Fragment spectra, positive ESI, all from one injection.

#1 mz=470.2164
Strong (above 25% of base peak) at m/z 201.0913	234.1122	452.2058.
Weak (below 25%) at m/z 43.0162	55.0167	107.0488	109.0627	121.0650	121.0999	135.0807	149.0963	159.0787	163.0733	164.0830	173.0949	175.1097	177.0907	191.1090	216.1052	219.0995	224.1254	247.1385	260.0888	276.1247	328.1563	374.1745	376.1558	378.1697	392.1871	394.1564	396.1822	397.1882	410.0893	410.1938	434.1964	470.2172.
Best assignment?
Ion C26H32NO7+, likely [M+H]+ of C26H31NO7; structure open. Estimated probability 0.82. tR 267 s.
Candidates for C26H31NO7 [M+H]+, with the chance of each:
0.07 COc1c(O)c(O)c(CO)c(C2CC(O)CC(CCc3ccc(O)cc3)O2)c1CC1=CN=CC1
0.04 CCOc1cccc(OCC)c1C1=NOC2(C1)C(=O)OC1C2CCC(C)C2(O)C=CC(=O)C12C
0.89 other
Peak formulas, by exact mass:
470.2172 precursor
452.2058 C26H30NO6+
434.1964 C26H28NO5+
410.1938 C24H28NO5+
397.1882 C23H27NO5+•
392.1871 C24H26NO4+
378.1697 C23H24NO4+
374.1745 C24H24NO3+
234.1122 C13H16NO3+
201.0913 C13H13O2+
177.0907 C11H13O2+
149.0963 C10H13O+
135.0807 C9H11O+

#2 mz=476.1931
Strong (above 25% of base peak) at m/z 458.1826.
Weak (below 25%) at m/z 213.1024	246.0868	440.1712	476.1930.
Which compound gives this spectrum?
Ion C25H26N5O5+, likely [M+H]+ of C25H25N5O5; structure open. Estimated probability 0.88. tR 265 s.
Candidates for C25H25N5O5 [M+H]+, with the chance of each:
0.17 CC1(C)NC2N(C1=O)c1ccccc1C2(O)CC1C(=O)NC(C)(O)c2nc3ccccc3c(=O)n21 (in silico)
0.83 other
Peak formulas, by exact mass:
476.1930 precursor
458.1826 C25H24N5O4+
440.1712 C25H22N5O3+
213.1024 C13H13N2O+

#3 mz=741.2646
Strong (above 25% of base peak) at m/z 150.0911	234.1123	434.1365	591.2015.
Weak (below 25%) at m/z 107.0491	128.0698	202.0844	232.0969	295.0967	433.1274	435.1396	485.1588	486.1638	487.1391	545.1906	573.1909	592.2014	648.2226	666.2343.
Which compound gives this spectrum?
Fragments with one fitting formula: 150.0911 C9H12NO+. Ranked ion formulas (unconfirmed): C40H41N2O12+ (score 0.20, explains 98%). tR 268 s.

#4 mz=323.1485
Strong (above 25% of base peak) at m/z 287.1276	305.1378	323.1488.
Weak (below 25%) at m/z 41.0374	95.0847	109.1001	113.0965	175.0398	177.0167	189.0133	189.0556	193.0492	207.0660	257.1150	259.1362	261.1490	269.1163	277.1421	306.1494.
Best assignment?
Ion C17H23O6+, likely [M+H]+ of C17H22O6; structure open. Estimated probability 0.87. tR 267 s.
Peak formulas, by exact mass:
323.1488 precursor
305.1378 C17H21O5+
287.1276 C17H19O4+
277.1421 C16H21O4+
269.1163 C17H17O3+
207.0660 C11H11O4+
193.0492 C10H9O4+
175.0398 C10H7O3+
95.0847 C7H11+

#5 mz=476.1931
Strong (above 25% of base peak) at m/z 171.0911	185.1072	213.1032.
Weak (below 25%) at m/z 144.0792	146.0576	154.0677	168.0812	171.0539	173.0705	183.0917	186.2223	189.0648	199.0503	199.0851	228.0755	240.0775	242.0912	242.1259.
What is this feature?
Best ion formula, uncertain: C25H26N5O5+. Estimated probability 0.81. tR 269 s.
Peak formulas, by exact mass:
242.0912 C13H12N3O2+
228.0755 C12H10N3O2+
199.0851 C10H9N5+•
199.0503 C11H7N2O2+
185.1072 C12H13N2+
171.0911 C11H11N2+
168.0812 C12H10N+

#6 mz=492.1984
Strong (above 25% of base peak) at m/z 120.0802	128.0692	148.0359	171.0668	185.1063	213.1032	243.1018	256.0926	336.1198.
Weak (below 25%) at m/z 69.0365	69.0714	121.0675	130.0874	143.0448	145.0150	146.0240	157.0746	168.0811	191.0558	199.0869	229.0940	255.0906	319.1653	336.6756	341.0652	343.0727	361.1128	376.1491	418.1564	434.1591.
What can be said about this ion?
Best ion formula, uncertain: C26H31NNaO7+. Another ion of the same compound would help confirm this. Estimated probability 0.76. tR 268 s.
Peak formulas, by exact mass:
376.1491 C18H25NaO7+•
361.1128 C16H20NNaO7+•
341.0652 C18H13O7+
336.1198 C18H19NNaO4+
319.1653 C20H24NaO2+
243.1018 C15H15O3+
229.0940 C10H15NO5+•
191.0558 C7H11O6+
171.0668 C11H9NO+•
168.0811 C12H10N+
148.0359 C6H7NNaO2+
120.0802 C8H10N+

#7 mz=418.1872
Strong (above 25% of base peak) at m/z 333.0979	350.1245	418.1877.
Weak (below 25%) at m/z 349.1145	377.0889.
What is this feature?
Ion C23H24N5O3+, likely [M+H]+ of C23H23N5O3; structure open. This scan alone may not settle the call. Estimated probability 0.86. tR 265 s.
Peak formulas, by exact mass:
418.1877 precursor
350.1245 C18H16N5O3+
333.0979 C18H13N4O3+

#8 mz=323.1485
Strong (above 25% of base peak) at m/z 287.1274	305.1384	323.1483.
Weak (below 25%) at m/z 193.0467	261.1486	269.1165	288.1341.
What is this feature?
Ion C17H23O6+, likely [M+H]+ of C17H22O6; structure open. Estimated probability 0.87. tR 270 s.
Peak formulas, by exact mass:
323.1483 precursor
305.1384 C17H21O5+
287.1274 C17H19O4+
269.1165 C17H17O3+

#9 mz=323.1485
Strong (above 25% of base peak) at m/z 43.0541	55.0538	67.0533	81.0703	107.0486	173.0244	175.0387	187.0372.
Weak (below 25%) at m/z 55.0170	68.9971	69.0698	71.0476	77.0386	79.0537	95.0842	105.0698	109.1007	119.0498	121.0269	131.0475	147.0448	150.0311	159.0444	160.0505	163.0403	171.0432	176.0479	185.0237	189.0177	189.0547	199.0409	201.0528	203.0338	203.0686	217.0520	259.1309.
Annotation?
Likely metal adduct ion. Estimated probability 0.61. tR 267 s.

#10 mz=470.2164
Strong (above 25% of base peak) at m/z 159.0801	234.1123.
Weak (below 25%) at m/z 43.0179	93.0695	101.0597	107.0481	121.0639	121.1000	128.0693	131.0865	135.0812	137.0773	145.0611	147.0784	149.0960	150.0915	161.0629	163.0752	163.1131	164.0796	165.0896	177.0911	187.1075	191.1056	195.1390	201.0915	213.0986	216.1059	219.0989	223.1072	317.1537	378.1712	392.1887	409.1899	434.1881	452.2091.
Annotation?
Best ion formula, uncertain: C26H32NO7+. Estimated probability 0.78. tR 267 s.
Peak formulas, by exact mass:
378.1712 C23H24NO4+
234.1123 C13H16NO3+
201.0915 C13H13O2+
191.1056 C12H15O2+
177.0911 C11H13O2+
163.0752 C10H11O2+
159.0801 C11H11O+
149.0960 C10H13O+
135.0812 C9H11O+
121.0639 C8H9O+
107.0481 C7H7O+
101.0597 C5H9O2+
43.0179 C2H3O+

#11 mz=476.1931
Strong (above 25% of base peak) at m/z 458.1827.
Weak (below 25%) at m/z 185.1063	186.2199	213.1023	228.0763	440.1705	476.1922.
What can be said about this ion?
Ion C25H26N5O5+, likely [M+H]+ of C25H25N5O5; structure open. Estimated probability 0.88. tR 266 s.
Candidates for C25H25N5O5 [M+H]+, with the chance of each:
0.17 CC1(C)NC2N(C1=O)c1ccccc1C2(O)CC1C(=O)NC(C)(O)c2nc3ccccc3c(=O)n21 (in silico)
0.83 other
Peak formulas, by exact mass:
476.1922 precursor
458.1827 C25H24N5O4+
440.1705 C25H22N5O3+
213.1023 C13H13N2O+

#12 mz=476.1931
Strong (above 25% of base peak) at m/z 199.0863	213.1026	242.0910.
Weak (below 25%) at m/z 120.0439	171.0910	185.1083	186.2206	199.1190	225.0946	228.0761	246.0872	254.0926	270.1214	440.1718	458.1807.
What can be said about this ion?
Ion C25H26N5O5+, likely [M+H]+ of C25H25N5O5; structure open. Likely class: Diazanaphthalenes. Estimated probability 0.85. tR 269 s.
Peak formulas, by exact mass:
458.1807 C25H24N5O4+
440.1718 C25H22N5O3+
246.0872 C12H12N3O3+
242.0910 C13H12N3O2+
228.0761 C12H10N3O2+
213.1026 C13H13N2O+
199.0863 C12H11N2O+
171.0910 C11H11N2+

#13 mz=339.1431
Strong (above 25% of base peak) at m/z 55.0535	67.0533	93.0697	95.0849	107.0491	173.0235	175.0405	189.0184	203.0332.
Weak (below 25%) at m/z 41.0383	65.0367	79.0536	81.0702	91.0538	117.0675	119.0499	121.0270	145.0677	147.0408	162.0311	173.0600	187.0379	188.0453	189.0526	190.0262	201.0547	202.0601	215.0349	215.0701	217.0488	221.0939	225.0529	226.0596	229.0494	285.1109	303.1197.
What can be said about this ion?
Ion C17H23O7+, likely [M+H]+ of C17H22O7; structure open. This scan alone may not settle the call. Estimated probability 0.79. tR 264 s.
Peak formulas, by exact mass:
285.1109 C17H17O4+
190.0262 C10H6O4+•
173.0600 C11H9O2+
162.0311 C9H6O3+•
119.0499 C8H7O+
107.0491 C7H7O+
95.0849 C7H11+
93.0697 C7H9+
91.0538 C7H7+
81.0702 C6H9+
79.0536 C6H7+
67.0533 C5H7+
55.0535 C4H7+
41.0383 C3H5+

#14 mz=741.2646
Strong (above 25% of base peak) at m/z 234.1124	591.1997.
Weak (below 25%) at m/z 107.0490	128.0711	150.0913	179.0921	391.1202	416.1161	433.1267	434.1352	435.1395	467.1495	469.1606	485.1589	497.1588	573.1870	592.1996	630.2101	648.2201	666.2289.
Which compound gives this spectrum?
Fragments with one fitting formula: 150.0913 C9H12NO+. Ranked ion formulas (unconfirmed): C40H41N2O12+ (score 0.11, explains 93%). tR 270 s.

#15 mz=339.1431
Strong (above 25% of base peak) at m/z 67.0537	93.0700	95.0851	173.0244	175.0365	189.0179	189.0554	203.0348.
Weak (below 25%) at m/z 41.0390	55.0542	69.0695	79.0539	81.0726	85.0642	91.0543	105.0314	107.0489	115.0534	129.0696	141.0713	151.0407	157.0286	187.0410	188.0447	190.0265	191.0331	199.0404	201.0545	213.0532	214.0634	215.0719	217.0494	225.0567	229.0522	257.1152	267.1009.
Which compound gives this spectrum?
Ion C17H23O7+, likely [M+H]+ of C17H22O7; structure open. This scan alone may not settle the call. Estimated probability 0.79. tR 266 s.
Peak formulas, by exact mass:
267.1009 C17H15O3+
191.0331 C10H7O4+
190.0265 C10H6O4+•
189.0554 C11H9O3+
129.0696 C10H9+
115.0534 C9H7+
107.0489 C7H7O+
95.0851 C7H11+
93.0700 C7H9+
91.0543 C7H7+
85.0642 C5H9O+
79.0539 C6H7+
69.0695 C5H9+
67.0537 C5H7+
55.0542 C4H7+
41.0390 C3H5+

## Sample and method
Species: Penicillium atrosanguineum
Instrument: 6545 Q-TOF LC/MS
Preparation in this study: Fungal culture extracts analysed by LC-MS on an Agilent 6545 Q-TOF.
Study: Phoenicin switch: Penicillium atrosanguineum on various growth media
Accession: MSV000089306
